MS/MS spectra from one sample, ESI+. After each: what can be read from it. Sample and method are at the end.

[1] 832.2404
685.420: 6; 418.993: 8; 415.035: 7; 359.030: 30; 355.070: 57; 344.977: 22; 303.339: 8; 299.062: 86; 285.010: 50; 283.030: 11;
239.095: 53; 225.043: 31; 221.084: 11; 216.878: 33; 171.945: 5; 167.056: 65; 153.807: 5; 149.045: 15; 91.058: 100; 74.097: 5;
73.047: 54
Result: Likely siloxane background ion. RT 13.3 min.

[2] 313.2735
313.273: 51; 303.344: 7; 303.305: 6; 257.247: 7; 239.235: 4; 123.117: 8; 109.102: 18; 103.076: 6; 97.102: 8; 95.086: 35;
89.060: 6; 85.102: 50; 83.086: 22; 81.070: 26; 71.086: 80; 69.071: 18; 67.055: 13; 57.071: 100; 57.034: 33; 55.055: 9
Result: Likely the lipid MG 16:0 (C19H38O4, [M+H-H2O]+). RT 13.3 min.
Annotated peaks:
55.055 C4H7+
57.034 C3H5O+
57.071 C4H9+
67.055 C5H7+
69.071 C5H9+
71.086 C5H11+
81.070 C6H9+
83.086 C6H11+
85.102 C6H13+
95.086 C7H11+
97.102 C7H13+
103.076 C5H11O2+
109.102 C8H13+
123.117 C9H15+
313.273 precursor

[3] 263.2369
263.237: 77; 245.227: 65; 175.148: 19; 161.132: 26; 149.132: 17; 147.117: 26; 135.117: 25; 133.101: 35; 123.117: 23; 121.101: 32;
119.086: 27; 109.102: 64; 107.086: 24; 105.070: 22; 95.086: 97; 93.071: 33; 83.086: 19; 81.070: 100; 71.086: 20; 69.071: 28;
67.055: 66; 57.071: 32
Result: The ion is C18H31O+. Likely class: Fatty Acyls. RT 13.4 min.
Annotated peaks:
57.071 C4H9+
67.055 C5H7+
69.071 C5H9+
71.086 C5H11+
81.070 C6H9+
83.086 C6H11+
93.071 C7H9+
95.086 C7H11+
105.070 C8H9+
107.086 C8H11+
109.102 C8H13+
119.086 C9H11+
121.101 C9H13+
123.117 C9H15+
133.101 C10H13+
135.117 C10H15+
147.117 C11H15+
149.132 C11H17+
161.132 C12H17+
175.148 C13H19+ (loss of C5H12O)
245.227 C18H29+ (loss of H2O)
263.237 precursor

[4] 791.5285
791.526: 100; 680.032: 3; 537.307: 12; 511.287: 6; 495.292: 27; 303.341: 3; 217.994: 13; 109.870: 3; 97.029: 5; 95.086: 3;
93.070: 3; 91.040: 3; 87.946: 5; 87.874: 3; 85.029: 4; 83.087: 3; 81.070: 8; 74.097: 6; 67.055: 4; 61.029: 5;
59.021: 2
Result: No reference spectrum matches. No confident formula. Low-mass fragments fit 97.029 C5H5O2+, 93.070 C7H9+, 91.040 C3H7O3+, 85.029 C4H5O2+, 81.070 C6H9+, 74.097 C4H12N+, 61.029 C2H5O2+. RT 13.4 min.

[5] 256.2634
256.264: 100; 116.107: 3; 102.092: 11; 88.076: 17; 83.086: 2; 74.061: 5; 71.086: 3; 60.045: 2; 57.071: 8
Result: Likely Palmitamide, CCCCCCCCCCCCCCCC(N)=O or a close isomer (C16H33NO, [M+H]+). Likely class: Fatty Acyls. RT 13.4 min.
Annotated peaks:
57.071 C4H9+
60.045 C2H6NO+
71.086 C5H11+
74.061 C3H8NO+
83.086 C6H11+
88.076 C4H10NO+
102.092 C5H12NO+
116.107 C6H14NO+
256.264 precursor
Possible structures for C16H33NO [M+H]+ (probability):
Palmitamide, CCCCCCCCCCCCCCCC(N)=O: 86%
not listed: 14%

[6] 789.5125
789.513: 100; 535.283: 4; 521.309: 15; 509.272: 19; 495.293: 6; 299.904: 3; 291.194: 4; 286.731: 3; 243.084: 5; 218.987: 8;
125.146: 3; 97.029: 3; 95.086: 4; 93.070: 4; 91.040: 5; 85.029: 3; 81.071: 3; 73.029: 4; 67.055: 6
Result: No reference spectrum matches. No confident formula. Low-mass fragments fit 95.086 C7H11+, 93.070 C7H9+, 91.040 C3H7O3+, 85.029 C4H5O2+, 73.029 C3H5O2+. RT 13.4 min.

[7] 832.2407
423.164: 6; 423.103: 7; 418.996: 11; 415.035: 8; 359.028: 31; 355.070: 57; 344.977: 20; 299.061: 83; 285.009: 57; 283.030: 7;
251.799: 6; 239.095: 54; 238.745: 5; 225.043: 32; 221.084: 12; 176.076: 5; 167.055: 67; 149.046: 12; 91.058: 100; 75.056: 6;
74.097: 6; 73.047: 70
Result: Likely siloxane background ion. RT 13.4 min.

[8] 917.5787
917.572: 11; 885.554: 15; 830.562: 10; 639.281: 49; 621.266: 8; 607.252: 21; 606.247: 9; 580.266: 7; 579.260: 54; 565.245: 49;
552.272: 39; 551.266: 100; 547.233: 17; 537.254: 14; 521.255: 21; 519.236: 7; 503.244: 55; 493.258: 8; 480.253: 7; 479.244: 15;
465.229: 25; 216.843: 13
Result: Ion formula probably C56H77N4O7+. RT 13.4 min.
Annotated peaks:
479.244 C29H35O6+
503.244 C31H35O6+
547.233 C30H33N3O7+•
551.266 C33H35N4O4+
552.272 C30H38N3O7+
565.245 C33H33N4O5+
579.260 C34H35N4O5+
639.281 C36H39N4O7+
830.562 C54H74N2O5+•
885.554 C55H73N4O6+ (loss of CH4O)
917.572 precursor
Possible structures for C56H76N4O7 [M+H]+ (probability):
C=Cc1c(C)c2cc3nc(c4c5nc(cc6[nH]c(cc1[nH]2)c(C)c6CC)C(C)=C5C(=O)OC4(OC)C(=O)OC)C(CCC(=O)OCC=C(C)CCCC(C)CCCC(C)CCCC(C)C)C3C: 27%
C=Cc1c2[nH]c(c1C)C=C1N=C(C(=C(O)C(=O)OC)C3=NC(=CC4=NC(=C2)C(C)=C4CC)C(C)=C3C(=O)OC)C(CCC(=O)OCC=C(C)CCCC(C)CCCC(C)CCCC(C)C)C1C: 4%
not listed: 69%

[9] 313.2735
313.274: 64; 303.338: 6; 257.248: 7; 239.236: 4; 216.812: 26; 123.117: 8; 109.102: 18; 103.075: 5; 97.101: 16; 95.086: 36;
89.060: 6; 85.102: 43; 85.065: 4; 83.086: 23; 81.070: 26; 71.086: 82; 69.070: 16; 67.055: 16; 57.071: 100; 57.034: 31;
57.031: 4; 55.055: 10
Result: Likely the lipid MG 16:0 (C19H38O4, [M+H-H2O]+). RT 13.4 min.
Annotated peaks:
55.055 C4H7+
57.034 C3H5O+
57.071 C4H9+
67.055 C5H7+
69.070 C5H9+
71.086 C5H11+
81.070 C6H9+
83.086 C6H11+
85.065 C5H9O+
85.102 C6H13+
95.086 C7H11+
97.101 C7H13+
103.075 C5H11O2+
109.102 C8H13+
123.117 C9H15+
257.248 C16H33O2+ (loss of C3H4O)
313.274 precursor

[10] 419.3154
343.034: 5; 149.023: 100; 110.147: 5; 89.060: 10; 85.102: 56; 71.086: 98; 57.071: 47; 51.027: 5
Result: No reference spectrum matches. Tentative formulas, best first: C26H43O4+ 0.90. The first would be C26H42O4 as [M+H]+. Assuming C26H43O4+: assigned ions: 149.023 C8H5O3+, 85.102 C6H13+, 71.086 C5H11+, 57.071 C4H9+. RT 13.5 min.

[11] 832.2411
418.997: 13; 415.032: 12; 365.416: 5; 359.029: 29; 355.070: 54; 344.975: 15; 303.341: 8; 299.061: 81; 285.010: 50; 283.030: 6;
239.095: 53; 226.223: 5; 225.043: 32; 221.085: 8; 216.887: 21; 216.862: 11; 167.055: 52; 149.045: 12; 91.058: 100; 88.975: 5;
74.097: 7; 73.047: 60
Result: Likely siloxane background ion. RT 13.5 min.

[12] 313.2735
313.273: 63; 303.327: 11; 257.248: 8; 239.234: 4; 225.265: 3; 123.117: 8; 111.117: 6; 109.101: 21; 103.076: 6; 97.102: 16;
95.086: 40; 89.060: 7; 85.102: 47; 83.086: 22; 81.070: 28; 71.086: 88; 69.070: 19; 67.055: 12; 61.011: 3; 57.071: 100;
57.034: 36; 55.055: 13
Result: Likely the lipid MG 16:0 (C19H38O4, [M+H-H2O]+). RT 13.5 min.
Annotated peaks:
55.055 C4H7+
57.034 C3H5O+
57.071 C4H9+
67.055 C5H7+
69.070 C5H9+
71.086 C5H11+
81.070 C6H9+
83.086 C6H11+
85.102 C6H13+
95.086 C7H11+
97.102 C7H13+
103.076 C5H11O2+
109.101 C8H13+
111.117 C8H15+
123.117 C9H15+
257.248 C16H33O2+ (loss of C3H4O)
313.273 precursor

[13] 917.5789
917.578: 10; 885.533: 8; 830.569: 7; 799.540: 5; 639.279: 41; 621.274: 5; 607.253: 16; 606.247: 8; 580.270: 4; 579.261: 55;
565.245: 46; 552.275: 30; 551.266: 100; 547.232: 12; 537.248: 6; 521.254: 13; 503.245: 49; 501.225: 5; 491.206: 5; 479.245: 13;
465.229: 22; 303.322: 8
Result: Ion formula probably C56H77N4O7+. RT 13.5 min.
Annotated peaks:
521.254 C31H37O7+
547.232 C30H33N3O7+•
551.266 C33H35N4O4+
552.275 C35H38NO5+
565.245 C33H33N4O5+
579.261 C34H35N4O5+
799.540 C48H71N4O6+
917.578 precursor
Possible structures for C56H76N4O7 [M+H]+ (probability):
C=Cc1c(C)c2cc3nc(c4c5nc(cc6[nH]c(cc1[nH]2)c(C)c6CC)C(C)=C5C(=O)OC4(OC)C(=O)OC)C(CCC(=O)OCC=C(C)CCCC(C)CCCC(C)CCCC(C)C)C3C: 27%
C=Cc1c2[nH]c(c1C)C=C1N=C(C(=C(O)C(=O)OC)C3=NC(=CC4=NC(=C2)C(C)=C4CC)C(C)=C3C(=O)OC)C(CCC(=O)OCC=C(C)CCCC(C)CCCC(C)CCCC(C)C)C1C: 4%
not listed: 69%

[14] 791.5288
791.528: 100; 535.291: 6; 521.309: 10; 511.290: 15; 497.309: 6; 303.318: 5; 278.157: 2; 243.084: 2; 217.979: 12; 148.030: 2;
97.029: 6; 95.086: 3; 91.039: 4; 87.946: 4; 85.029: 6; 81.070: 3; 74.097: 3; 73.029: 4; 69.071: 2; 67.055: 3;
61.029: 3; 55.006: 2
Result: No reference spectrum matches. No confident formula. Low-mass fragments fit 97.029 C5H5O2+, 95.086 C7H11+, 91.039 C3H7O3+, 85.029 C4H5O2+, 81.070 C6H9+, 74.097 C4H12N+, 73.029 C3H5O2+. RT 13.6 min.

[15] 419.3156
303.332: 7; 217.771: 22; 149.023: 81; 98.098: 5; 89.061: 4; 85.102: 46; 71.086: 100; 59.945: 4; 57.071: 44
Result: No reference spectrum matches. Tentative formulas, best first: C26H43O4+ 0.84. The first would be C26H42O4 as [M+H]+. Assuming C26H43O4+: fragments: 149.023 C8H5O3+, 85.102 C6H13+, 71.086 C5H11+, 57.071 C4H9+. RT 13.6 min.

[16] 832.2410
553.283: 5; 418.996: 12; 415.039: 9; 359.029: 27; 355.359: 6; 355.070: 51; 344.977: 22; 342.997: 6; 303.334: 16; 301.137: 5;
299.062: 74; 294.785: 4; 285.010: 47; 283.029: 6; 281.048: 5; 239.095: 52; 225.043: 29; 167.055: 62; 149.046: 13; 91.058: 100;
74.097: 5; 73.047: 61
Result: Likely siloxane background ion. RT 13.6 min.

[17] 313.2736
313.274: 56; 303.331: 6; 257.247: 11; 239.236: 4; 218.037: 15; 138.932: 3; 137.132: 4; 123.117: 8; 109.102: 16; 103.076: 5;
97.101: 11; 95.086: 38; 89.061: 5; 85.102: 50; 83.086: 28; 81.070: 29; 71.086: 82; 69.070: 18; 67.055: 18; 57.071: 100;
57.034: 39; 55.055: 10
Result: Likely the lipid MG 16:0 (C19H38O4, [M+H-H2O]+). RT 13.6 min.
Annotated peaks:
55.055 C4H7+
57.034 C3H5O+
57.071 C4H9+
67.055 C5H7+
69.070 C5H9+
71.086 C5H11+
81.070 C6H9+
83.086 C6H11+
85.102 C6H13+
95.086 C7H11+
97.101 C7H13+
103.076 C5H11O2+
109.102 C8H13+
123.117 C9H15+
137.132 C10H17+
257.247 C16H33O2+ (loss of C3H4O)
313.274 precursor

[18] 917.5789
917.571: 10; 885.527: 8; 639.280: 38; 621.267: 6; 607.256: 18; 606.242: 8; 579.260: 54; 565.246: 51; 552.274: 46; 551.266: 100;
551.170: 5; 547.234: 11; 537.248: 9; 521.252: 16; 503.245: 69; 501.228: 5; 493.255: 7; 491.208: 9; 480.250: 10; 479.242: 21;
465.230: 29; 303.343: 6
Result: Ion formula probably C56H77N4O7+. RT 13.6 min.
Annotated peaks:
465.230 C29H29N4O2+
479.242 C27H33N3O5+•
480.250 C27H34N3O5+
493.255 C37H33O+
501.228 C31H33O6+
547.234 C33H31N4O4+
551.266 C33H35N4O4+
552.274 C33H36N4O4+•
565.246 C33H33N4O5+
579.260 C34H35N4O5+
607.256 C35H35N4O6+
917.571 precursor
Possible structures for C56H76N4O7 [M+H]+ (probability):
C=Cc1c(C)c2cc3nc(c4c5nc(cc6[nH]c(cc1[nH]2)c(C)c6CC)C(C)=C5C(=O)OC4(OC)C(=O)OC)C(CCC(=O)OCC=C(C)CCCC(C)CCCC(C)CCCC(C)C)C3C: 27%
C=Cc1c2[nH]c(c1C)C=C1N=C(C(=C(O)C(=O)OC)C3=NC(=CC4=NC(=C2)C(C)=C4CC)C(C)=C3C(=O)OC)C(CCC(=O)OCC=C(C)CCCC(C)CCCC(C)CCCC(C)C)C1C: 4%
not listed: 69%

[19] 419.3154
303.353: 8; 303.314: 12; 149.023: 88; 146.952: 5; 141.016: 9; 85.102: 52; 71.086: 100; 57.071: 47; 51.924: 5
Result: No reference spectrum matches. Tentative formulas, best first: C26H43O4+ 0.84. The first would be C26H42O4 as [M+H]+. Assuming C26H43O4+: main product ions: 149.023 C8H5O3+, 85.102 C6H13+, 71.086 C5H11+, 57.071 C4H9+. RT 13.7 min.

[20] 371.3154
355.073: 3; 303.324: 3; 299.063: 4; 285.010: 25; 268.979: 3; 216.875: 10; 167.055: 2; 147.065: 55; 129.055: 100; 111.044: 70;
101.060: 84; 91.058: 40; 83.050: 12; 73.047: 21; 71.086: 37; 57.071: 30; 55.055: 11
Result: [M+H]+ of C22H42O4, probably Di(2-ethylhexyl) adipate, CCCCC(CC)COC(=O)CCCCC(=O)OCC(CC)CCCC. Likely class: Fatty Acyls. RT 13.7 min.
Annotated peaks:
55.055 C4H7+
57.071 C4H9+ from *CCCC
71.086 C5H11+
83.050 C5H7O+
101.060 C5H9O2+
111.044 C6H7O2+
129.055 C6H9O3+
147.065 C6H11O4+
Possible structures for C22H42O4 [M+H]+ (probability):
Di(2-ethylhexyl) adipate, CCCCC(CC)COC(=O)CCCCC(=O)OCC(CC)CCCC: 86%
not listed: 14%

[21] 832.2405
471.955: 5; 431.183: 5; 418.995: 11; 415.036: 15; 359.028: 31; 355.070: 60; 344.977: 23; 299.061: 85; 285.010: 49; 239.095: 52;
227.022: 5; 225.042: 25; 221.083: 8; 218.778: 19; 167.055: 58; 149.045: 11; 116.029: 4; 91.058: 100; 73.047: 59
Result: Likely siloxane background ion. RT 13.7 min.

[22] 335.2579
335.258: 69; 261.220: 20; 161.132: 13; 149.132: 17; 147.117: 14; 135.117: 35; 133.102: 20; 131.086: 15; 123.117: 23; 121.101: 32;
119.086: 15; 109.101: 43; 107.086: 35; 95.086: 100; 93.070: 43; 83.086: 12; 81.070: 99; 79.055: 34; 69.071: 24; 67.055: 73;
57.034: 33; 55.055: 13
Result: Tentatively the lipid MG 18:3 (C21H36O4, [M+H-H2O]+). RT 13.7 min.
Annotated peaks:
55.055 C4H7+
57.034 C3H5O+
67.055 C5H7+
69.071 C5H9+
79.055 C6H7+
81.070 C6H9+
83.086 C6H11+
93.070 C7H9+
95.086 C7H11+
107.086 C8H11+
109.101 C8H13+
119.086 C9H11+
121.101 C9H13+
123.117 C9H15+
131.086 C10H11+
133.102 C10H13+
135.117 C10H15+
147.117 C11H15+
149.132 C11H17+
161.132 C12H17+
335.258 precursor

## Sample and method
Organism or sample type: Phormidium molle SAG 26.99
Instrument: Q Exactive HF
Preparation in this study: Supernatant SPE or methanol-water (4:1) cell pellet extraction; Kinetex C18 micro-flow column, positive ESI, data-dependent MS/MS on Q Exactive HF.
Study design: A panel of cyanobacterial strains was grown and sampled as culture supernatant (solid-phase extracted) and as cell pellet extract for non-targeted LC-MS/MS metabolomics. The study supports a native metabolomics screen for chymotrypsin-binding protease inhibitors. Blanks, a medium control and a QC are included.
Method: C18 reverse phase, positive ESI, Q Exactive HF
Material: cell pellet
Extract: methanol-water (4:1)
Dataset: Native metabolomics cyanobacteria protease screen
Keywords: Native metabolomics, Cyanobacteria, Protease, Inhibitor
